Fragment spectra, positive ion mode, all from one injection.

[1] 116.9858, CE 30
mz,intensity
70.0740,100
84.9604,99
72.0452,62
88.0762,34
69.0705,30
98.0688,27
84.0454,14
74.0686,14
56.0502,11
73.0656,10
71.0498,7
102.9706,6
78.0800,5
Precursor loses CH4O to 84.9604. Elutes at 5.9 min.

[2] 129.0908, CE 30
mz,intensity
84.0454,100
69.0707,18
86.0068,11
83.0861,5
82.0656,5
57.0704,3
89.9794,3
Likely formula C7H12O2 ([M+H]+, ion C7H13O2+). Some main peaks are unassigned, so the spectrum may be mixed. Elutes at 5.9 min.

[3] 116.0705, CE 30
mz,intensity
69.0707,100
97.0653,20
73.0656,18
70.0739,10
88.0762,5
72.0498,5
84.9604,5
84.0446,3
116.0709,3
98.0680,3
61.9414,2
Ion formula C5H10NO2+; adduct and structure open. Elutes at 5.9 min.

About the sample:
Sample origin: Homo sapiens
Instrument: Agilent 6545 QTOF
Material: breast cancer cells
Extract: 80% methanol
Strain: MDA-MB-231
Genotype: control (empty vector)
Sample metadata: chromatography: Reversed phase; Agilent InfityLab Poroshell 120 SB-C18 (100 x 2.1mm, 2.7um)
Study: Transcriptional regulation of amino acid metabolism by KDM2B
